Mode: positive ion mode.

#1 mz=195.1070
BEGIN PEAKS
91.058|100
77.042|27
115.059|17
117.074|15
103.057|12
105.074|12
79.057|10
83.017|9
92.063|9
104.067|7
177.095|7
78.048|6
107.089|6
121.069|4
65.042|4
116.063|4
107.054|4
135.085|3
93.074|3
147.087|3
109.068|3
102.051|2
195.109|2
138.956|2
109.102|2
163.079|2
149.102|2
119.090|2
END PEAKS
Formula candidates: C8H19O3S+ 0.46. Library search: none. Eluted at 2.2 min.

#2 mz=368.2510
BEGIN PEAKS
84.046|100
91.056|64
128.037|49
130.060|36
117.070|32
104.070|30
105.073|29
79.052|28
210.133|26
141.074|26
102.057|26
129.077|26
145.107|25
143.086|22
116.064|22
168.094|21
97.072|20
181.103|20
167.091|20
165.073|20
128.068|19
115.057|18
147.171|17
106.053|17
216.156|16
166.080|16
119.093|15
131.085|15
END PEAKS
Small ions: 117.070 C9H9+. No confident formula. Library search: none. Eluted at 1.9 min.

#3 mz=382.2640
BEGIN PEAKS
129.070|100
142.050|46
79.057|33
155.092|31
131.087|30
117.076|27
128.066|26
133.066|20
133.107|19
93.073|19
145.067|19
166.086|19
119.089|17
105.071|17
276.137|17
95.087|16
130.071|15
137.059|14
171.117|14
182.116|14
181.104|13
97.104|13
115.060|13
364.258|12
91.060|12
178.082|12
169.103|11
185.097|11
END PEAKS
Small ions: 142.050 C6H8NO3+, 129.070 C10H9+, 105.071 C8H9+. No confident formula. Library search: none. Eluted at 2.1 min.

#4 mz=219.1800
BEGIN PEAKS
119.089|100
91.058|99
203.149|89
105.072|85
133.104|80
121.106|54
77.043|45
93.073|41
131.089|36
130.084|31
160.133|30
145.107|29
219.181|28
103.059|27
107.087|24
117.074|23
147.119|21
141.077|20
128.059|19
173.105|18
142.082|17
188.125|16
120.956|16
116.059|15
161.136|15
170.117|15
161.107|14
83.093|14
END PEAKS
No confident formula. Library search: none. Eluted at 2.2 min.

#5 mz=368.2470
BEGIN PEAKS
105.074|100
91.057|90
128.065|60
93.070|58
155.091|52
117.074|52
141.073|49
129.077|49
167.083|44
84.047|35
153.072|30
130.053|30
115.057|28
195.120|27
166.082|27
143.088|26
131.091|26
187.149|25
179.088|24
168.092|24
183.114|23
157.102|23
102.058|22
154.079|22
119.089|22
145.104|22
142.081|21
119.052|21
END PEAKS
Tentative composition C20H34NO5+. Some main peaks are unassigned, so the spectrum may be mixed. Eluted at 1.8 min.

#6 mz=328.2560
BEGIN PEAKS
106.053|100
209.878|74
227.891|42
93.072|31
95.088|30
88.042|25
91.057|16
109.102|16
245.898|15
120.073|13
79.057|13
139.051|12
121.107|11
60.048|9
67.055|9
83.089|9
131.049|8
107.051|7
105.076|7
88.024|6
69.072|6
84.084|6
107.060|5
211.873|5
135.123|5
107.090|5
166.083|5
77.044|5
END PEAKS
Small ions: 109.102 C8H13+, 67.055 C5H7+. No confident formula. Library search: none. Eluted at 1.9 min.

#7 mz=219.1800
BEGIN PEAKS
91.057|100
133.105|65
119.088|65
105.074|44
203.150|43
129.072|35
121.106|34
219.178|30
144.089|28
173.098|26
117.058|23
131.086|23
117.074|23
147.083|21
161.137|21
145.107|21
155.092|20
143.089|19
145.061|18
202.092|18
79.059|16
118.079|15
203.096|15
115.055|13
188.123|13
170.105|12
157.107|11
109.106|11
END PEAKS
No confident formula. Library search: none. Eluted at 2.2 min.

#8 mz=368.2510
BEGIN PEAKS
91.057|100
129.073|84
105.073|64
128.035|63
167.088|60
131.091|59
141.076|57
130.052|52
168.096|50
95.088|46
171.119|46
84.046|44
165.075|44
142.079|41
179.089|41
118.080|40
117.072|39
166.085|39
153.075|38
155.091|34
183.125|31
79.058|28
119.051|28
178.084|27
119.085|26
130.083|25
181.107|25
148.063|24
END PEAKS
Small ions: 128.035 C5H6NO3+. No confident formula. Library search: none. Eluted at 2.1 min.

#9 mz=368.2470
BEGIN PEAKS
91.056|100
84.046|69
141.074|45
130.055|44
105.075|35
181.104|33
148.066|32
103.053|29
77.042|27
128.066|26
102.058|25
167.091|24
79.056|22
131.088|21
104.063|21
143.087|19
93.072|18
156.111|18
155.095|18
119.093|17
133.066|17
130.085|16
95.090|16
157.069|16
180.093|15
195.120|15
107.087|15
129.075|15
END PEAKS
Tentative composition C20H34NO5+. A better scan would help confirm this. Some main peaks are unassigned, so the spectrum may be mixed. Eluted at 1.9 min.

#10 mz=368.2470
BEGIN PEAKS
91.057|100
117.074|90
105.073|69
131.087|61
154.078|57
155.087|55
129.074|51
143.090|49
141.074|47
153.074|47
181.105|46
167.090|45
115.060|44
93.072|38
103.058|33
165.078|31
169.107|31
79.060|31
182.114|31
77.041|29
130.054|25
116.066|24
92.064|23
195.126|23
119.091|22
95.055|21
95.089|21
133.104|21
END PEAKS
Tentative composition C20H34NO5+. A better scan would help confirm this. Some main peaks are unassigned, so the spectrum may be mixed. Eluted at 1.8 min.

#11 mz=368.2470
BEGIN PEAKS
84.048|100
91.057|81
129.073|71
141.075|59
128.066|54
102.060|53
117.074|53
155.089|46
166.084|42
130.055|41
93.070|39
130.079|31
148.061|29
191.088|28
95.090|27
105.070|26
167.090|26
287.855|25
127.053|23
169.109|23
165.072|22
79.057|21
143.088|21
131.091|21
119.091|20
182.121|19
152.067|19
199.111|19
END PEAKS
Tentative composition C20H34NO5+. A better scan would help confirm this. Some main peaks are unassigned, so the spectrum may be mixed. Eluted at 1.9 min.

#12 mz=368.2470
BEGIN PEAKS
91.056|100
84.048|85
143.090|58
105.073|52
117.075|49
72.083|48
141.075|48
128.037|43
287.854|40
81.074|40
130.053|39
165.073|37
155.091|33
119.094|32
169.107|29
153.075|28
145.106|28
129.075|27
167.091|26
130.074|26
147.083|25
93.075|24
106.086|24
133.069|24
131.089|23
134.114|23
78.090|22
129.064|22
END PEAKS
Tentative composition C20H34NO5+. Some main peaks are unassigned, so the spectrum may be mixed. Eluted at 1.9 min.

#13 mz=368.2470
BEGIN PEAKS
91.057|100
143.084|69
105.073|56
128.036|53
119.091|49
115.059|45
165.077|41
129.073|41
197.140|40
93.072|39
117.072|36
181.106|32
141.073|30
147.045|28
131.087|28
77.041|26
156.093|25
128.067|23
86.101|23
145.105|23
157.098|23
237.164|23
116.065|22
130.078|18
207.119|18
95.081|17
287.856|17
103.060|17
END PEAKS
Tentative composition C20H34NO5+. Some main peaks are unassigned, so the spectrum may be mixed. Eluted at 2.1 min.

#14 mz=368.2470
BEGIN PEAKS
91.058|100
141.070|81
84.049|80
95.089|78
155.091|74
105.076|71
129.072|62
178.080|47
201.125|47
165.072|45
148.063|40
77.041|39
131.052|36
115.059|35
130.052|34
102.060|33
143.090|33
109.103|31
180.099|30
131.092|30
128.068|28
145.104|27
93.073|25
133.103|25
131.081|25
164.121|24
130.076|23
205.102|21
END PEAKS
Tentative composition C20H34NO5+. Some main peaks are unassigned, so the spectrum may be mixed. Eluted at 1.9 min.

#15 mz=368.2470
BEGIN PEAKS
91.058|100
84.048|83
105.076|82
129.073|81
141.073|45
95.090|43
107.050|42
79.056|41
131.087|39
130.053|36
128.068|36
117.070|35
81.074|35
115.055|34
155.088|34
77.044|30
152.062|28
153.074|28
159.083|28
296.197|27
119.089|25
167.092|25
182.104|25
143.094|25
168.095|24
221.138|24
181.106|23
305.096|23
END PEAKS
Tentative composition C20H34NO5+. Some main peaks are unassigned, so the spectrum may be mixed. Eluted at 1.9 min.

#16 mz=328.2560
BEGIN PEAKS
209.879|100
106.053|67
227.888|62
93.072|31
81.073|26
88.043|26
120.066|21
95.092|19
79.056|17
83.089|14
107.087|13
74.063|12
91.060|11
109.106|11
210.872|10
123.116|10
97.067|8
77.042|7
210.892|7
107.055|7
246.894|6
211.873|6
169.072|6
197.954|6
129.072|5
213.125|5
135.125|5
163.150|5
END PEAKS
Small ions: 120.066 C4H10NO3+, 107.087 C8H11+. No confident formula. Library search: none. Eluted at 1.9 min.

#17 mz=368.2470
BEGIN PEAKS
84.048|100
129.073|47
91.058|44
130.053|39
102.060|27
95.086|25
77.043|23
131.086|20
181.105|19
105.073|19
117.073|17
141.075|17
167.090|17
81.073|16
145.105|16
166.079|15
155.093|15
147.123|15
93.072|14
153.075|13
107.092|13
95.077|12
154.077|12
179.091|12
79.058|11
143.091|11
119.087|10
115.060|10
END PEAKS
Tentative composition C20H34NO5+. A better scan would help confirm this. Some main peaks are unassigned, so the spectrum may be mixed. Eluted at 2.2 min.

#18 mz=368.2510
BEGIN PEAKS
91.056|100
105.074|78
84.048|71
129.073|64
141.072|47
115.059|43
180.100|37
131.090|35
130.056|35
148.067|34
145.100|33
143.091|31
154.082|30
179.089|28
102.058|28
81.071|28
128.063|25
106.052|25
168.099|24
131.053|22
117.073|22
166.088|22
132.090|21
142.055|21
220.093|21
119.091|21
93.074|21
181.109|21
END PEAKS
Small ions: 166.088 C9H12NO2+. No confident formula. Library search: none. Eluted at 1.9 min.

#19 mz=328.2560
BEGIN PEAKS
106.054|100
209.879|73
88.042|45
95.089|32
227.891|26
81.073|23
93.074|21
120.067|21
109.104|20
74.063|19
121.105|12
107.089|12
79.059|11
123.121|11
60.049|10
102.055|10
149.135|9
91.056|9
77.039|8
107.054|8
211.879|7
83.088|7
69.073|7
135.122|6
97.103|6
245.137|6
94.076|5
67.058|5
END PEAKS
Small ions: 120.067 C4H10NO3+, 77.039 C6H5+. No confident formula. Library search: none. Eluted at 1.9 min.

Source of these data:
Organism: Bacillus velezensis and Gaeumannomyces graminis
Acquired on: Xevo G2 Q-Tof
Preparation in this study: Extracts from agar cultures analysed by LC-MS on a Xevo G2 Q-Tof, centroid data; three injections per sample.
Run details: setting: interaction zone; treatment: co-culture with G. graminis
Project: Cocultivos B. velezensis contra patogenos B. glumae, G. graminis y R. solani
